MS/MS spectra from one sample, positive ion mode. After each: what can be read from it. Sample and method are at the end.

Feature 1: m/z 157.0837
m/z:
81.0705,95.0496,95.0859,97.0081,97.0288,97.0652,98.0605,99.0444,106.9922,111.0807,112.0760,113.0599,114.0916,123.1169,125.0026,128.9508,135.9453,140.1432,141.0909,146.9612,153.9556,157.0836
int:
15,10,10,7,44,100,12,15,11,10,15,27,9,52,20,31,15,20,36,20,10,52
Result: Ion formula probably C6H14NaO3+. The call may need more than this one scan. Some main peaks are unassigned, so the spectrum may be mixed. Retention time: 0.7 min.

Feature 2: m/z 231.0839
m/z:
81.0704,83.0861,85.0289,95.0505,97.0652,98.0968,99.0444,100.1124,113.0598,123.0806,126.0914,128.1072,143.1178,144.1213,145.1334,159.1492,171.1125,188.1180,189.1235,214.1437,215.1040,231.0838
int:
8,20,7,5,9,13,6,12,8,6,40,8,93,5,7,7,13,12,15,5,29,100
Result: Ion formula probably C8H16NaO6+. A better scan would help confirm this. Some main peaks are unassigned, so the spectrum may be mixed. Retention time: 0.8 min.

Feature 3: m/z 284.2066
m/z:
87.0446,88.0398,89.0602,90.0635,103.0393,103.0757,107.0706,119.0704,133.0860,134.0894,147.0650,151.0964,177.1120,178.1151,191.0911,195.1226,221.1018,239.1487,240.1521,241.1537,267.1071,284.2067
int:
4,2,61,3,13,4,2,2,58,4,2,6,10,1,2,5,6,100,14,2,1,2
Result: [M+NH4]+ of C12H26O6; best candidate, uncertain: 3,6,9,12,15-Pentaoxaheptadecan-1-ol, CCOCCOCCOCCOCCOCCO. Likely class: Organooxygen compounds. Retention time: 0.8 min.
Annotated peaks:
  284.2067 precursor
  239.1487 C10H23O6+ (C2H7N lost)
  195.1226 C8H19O5+ (C4H11NO lost)
  151.0964 C6H15O4+ (C6H15NO2 lost)
  103.0757 C5H11O2+ (C7H19NO4 lost)
  103.0393 C4H7O3+ (C8H23NO3 lost)
  89.0602 C4H9O2+ (C8H21NO4 lost)
  87.0446 C4H7O2+ (C8H23NO4 lost)
Candidates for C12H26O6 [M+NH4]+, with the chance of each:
  0.54 3,6,9,12,15-Pentaoxaheptadecan-1-ol, CCOCCOCCOCCOCCOCCO
  0.46 not listed

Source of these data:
Sample origin: Homo sapiens
MS platform: Q Exactive
Study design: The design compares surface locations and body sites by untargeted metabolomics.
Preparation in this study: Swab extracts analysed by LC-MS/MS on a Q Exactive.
Area: left
Material: skin swab
Title: MS Human habitat Group 3
Keywords: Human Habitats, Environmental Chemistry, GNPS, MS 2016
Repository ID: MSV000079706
